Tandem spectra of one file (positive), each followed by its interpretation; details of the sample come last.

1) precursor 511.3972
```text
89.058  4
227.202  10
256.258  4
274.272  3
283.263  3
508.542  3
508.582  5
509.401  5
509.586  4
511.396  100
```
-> Tentative composition C28H56NaO6+. This scan alone may not settle the call. It comes off at 8.7 min.

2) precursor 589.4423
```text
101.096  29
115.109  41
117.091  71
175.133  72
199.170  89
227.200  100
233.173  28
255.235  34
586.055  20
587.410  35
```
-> Tentative composition C36H61O6+. This scan alone may not settle the call. Confidence 0.76. It comes off at 8.7 min.
Peaks:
101.096 C6H13O+
117.091 C6H13O2+
175.133 C9H19O3+
199.170 C12H23O2+
227.200 C14H27O2+

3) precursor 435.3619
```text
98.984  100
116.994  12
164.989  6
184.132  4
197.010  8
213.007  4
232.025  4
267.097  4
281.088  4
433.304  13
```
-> Tentatively Tris(2-ethylhexyl)phosphate, CCCCC(CC)COP(=O)(OCC(CC)CCCC)OCC(CC)CCCC (C24H51O4P, [M+H]+). Confidence 0.64. It comes off at 8.7 min.
Peaks:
98.984 H4O4P+
Possible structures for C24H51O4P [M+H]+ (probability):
64% Tris(2-ethylhexyl)phosphate, CCCCC(CC)COP(=O)(OCC(CC)CCCC)OCC(CC)CCCC
8% dodecyl dihexyl phosphate, CCCCCCCCCCCCOP(=O)(OCCCCCC)OCCCCCC
6% trioctyl phosphate, CCCCCCCCOP(=O)(OCCCCCCCC)OCCCCCCCC
3% didodecyl hydrogen phosphate, CCCCCCCCCCCCOP(=O)(O)OCCCCCCCCCCCC
19% none of these

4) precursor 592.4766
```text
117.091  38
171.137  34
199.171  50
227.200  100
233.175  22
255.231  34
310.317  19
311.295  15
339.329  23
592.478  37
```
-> Tentative composition C32H66NO8+. This scan alone may not settle the call. Confidence 0.77. It comes off at 8.7 min.
Peaks:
117.091 C6H13O2+
171.137 C10H19O2+
227.200 C14H27O2+
233.175 C12H25O4+
255.231 C16H31O2+
311.295 C20H39O2+
592.478 C32H66NO8+ (precursor)

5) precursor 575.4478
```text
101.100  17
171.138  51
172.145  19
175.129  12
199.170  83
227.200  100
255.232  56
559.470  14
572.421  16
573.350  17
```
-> Tentative composition C32H63O8+. This scan alone may not settle the call. Confidence 0.79. It comes off at 8.7 min.
Peaks:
171.138 C10H19O2+
199.170 C12H23O2+
227.200 C14H27O2+
255.232 C16H31O2+

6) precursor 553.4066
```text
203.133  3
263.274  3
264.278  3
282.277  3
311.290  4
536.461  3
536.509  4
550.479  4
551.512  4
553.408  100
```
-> Tentative composition C30H58NaO7+. This scan alone may not settle the call. It comes off at 8.8 min.

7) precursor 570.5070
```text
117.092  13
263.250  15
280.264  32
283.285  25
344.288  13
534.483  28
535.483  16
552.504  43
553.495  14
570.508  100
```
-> The ion is C34H68NO5+. This scan alone may not settle the call. It comes off at 8.8 min.

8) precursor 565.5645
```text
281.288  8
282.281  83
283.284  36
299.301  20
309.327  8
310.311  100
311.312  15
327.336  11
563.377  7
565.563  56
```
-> The ion is C36H73N2O2+. This scan alone may not settle the call. It comes off at 8.8 min.

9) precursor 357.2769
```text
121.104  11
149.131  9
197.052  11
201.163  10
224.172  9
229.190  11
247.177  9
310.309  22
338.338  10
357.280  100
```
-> Tentative composition C24H37O2+. This scan alone may not settle the call. It comes off at 8.9 min.

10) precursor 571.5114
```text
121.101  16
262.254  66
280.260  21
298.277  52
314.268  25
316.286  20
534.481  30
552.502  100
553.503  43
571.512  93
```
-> Small ions: 121.101 C9H13+. It comes off at 8.9 min.

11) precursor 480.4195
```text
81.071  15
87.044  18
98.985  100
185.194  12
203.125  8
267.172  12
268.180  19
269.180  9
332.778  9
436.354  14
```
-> C26H59NO4P+; most likely C26H55O4P as [M+NH4]+. No structure assigned. Class: Organic phosphoric acids and derivatives. This scan alone may not settle the call. Confidence 0.72. It comes off at 9.0 min.
Peaks:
98.985 H4O4P+
267.172 C12H28O4P+
436.354 C23H51NO4P+ loss of C3H8
Possible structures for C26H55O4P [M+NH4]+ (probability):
26% didodecyl ethyl phosphate, CCCCCCCCCCCCOP(=O)(OCC)OCCCCCCCCCCCC
74% none of these

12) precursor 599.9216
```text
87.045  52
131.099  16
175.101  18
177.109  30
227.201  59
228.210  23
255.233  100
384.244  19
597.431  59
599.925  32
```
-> Small ions: 87.045 C4H7O2+. It comes off at 9.0 min.

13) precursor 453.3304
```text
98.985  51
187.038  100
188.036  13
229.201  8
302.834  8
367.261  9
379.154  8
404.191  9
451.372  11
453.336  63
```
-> Tentative composition C28H46NaO3+. This ion alone may not settle the call. It comes off at 9.0 min.

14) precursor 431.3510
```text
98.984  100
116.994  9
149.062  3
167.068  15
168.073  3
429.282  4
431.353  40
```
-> Tentative composition C28H47O3+. This scan alone may not settle the call. Some main peaks are unassigned, so the spectrum may be mixed. It comes off at 9.0 min.

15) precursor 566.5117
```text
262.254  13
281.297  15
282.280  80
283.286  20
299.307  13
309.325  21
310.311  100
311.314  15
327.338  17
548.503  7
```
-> Tentative composition C35H68NO4+. This scan alone may not settle the call. Confidence 0.63. It comes off at 9.1 min.
Peaks:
262.254 C18H32N+
282.280 C18H36NO+
310.311 C20H40NO+
548.503 C35H66NO3+ loss of H2O

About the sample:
Source: Homo sapiens
Mass spectrometer: maXis impact HD
Study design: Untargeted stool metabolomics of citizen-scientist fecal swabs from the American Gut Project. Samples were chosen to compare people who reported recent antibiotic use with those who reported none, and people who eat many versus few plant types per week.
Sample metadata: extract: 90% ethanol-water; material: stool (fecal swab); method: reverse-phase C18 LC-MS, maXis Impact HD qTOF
Project: American Gut Phase 1 - Metabolomics
